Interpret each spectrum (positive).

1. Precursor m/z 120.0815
strong (>30%): 120.080 [C8H10N+ precursor]
medium (5-30%): 103.053 [C8H7+]
weak (<5%): 74.976 91.048 96.993
Annotation: The ion is C8H10N+. This scan alone may not settle the call. Eluted at 0.6 min.

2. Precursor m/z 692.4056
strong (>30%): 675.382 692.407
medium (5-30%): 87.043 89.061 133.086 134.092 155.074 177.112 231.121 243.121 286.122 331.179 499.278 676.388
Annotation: The ion is C30H62NO16+. This scan alone may not settle the call. Eluted at 3.0 min.

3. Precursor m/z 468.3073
strong (>30%): 468.308 [C24H42N3O6+ precursor]
medium (5-30%): 110.071 [C5H8N3+] 156.076 [C6H10N3O2+] 215.128 [C11H19O4+]
weak (<5%): 102.068 133.089 157.083 210.118 221.136 294.842 345.144 422.298 [C23H40N3O4+] 423.309 [C23H41N3O4+•] 453.261
Annotation: Best ion formula, uncertain: C24H42N3O6+. This scan alone may not settle the call. Eluted at 3.8 min.

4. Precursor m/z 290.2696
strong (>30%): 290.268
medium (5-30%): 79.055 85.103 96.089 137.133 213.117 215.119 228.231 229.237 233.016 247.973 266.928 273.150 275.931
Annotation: Best ion formula, uncertain: C16H36NO3+. This scan alone may not settle the call. Eluted at 4.2 min.

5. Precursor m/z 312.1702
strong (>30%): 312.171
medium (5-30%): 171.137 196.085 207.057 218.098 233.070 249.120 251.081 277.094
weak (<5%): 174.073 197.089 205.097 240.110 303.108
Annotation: Best ion formula, uncertain: C18H22N3O2+. Eluted at 5.0 min.

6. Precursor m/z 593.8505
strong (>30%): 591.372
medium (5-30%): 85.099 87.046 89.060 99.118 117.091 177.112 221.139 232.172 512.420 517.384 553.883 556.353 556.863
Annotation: Small ions: 117.091 C6H13O2+, 89.060 C4H9O2+. Commonly read as 89.060 (polyethylene glycol unit), though other structures fit. No formula scored well. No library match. Eluted at 5.7 min.

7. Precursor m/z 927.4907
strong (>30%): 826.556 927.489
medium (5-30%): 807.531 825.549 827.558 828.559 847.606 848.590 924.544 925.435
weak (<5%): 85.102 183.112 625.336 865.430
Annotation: Small ions: 85.102 C6H13+. No formula scored well. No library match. Eluted at 6.0 min.

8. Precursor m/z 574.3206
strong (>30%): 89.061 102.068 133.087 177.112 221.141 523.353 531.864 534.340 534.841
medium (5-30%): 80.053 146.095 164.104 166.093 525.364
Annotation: Small ions: 146.095 C10H12N+. No formula scored well. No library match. Eluted at 6.0 min.

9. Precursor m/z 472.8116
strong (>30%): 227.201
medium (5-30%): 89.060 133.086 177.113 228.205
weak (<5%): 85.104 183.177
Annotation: Small ions: 89.060 C4H9O2+. No formula scored well. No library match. Eluted at 6.2 min.

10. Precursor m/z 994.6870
strong (>30%): 255.232 [C16H31O2+] 994.679 [C48H100NO19+ precursor]
medium (5-30%): 89.060 [C4H9O2+] 133.085 177.113 256.235 299.264 635.385 [C28H59O15+] 755.401
weak (<5%): 131.072 195.118 227.203 313.125 936.436
Annotation: Tentatively CCCCCCCCCCCCCC(=O)OCCOCCOCCOCCOCCOCCOCCOCCOCCOCCOCCOCCOCCOCCOCCOCCOCCO or a related isomer (C48H96O19, [M+NH4]+). Eluted at 6.7 min.
Chance of each structure for C48H96O19 [M+NH4]+: CCCCCCCCCCCCCC(=O)OCCOCCOCCOCCOCCOCCOCCOCCOCCOCCOCCOCCOCCOCCOCCOCCOCCO (63%) | something else (37%)

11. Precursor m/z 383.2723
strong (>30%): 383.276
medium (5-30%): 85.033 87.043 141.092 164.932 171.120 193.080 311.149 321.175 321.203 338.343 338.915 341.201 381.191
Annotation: Small ions: 141.092 C8H13O2+, 87.043 C4H7O2+. No formula scored well. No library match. Eluted at 10.3 min.

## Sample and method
Species: Homo sapiens
Instrument: maXis impact HD
Method: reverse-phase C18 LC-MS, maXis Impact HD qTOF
Material: stool (fecal swab)
Extract: 90% ethanol-water
Data set: American Gut Phase 1 - Metabolomics
